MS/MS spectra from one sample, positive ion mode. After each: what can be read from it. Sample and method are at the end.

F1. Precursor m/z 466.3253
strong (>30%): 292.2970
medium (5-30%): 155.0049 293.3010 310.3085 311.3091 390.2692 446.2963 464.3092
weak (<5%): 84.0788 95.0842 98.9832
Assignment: Probably LPE O-18:1, C23H48NO6P, as [M+H]+. Elutes at 384 s.

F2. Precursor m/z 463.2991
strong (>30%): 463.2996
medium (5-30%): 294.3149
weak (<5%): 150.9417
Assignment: Ion formula probably C25H44NaO6+. This scan alone may not settle the call. Elutes at 404 s.

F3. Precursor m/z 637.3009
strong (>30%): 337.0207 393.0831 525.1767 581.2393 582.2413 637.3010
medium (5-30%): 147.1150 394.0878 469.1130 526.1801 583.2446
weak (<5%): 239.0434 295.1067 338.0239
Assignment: Ion formula probably C33H51O8P2+. Elutes at 476 s.

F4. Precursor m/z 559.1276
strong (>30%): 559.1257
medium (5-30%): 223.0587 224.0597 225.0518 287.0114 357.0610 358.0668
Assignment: Reads as siloxane background ion. This scan alone may not settle the call. Elutes at 495 s.

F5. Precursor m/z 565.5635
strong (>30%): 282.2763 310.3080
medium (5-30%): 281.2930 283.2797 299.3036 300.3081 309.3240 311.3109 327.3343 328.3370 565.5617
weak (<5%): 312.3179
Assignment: [M+H]+ of C36H72N2O2; probably N-[2-(hexadecanoylamino)ethyl]octadecanamide, CCCCCCCCCCCCCCCCCC(=O)NCCNC(=O)CCCCCCCCCCCCCCC or a near isomer. Elutes at 606 s.

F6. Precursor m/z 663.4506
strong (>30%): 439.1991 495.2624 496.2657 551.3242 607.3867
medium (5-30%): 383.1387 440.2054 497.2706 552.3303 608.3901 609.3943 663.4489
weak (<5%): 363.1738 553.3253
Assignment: Mass differences fit C4H8 to 607.3867. Composition C42H64O4P+; not identified further. Elutes at 625 s.

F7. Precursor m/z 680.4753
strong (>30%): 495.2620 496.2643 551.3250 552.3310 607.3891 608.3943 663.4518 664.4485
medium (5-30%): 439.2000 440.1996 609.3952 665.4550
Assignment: Ion formula probably C42H67NO4P+. This scan alone may not settle the call. Elutes at 627 s.

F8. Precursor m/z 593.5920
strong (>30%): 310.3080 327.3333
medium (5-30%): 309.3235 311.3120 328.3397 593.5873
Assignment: Composition C38H77N2O2+; not identified further. Elutes at 633 s.

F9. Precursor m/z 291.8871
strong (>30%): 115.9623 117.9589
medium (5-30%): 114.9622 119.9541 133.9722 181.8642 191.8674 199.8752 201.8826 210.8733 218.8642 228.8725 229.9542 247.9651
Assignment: Reads as inorganic or metal-containing ion. Elutes at 732 s.

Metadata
Organism: Homo sapiens
Mass spectrometer: impact
Clinical group: inflammatory bowel disease
Material: intestinal biopsy
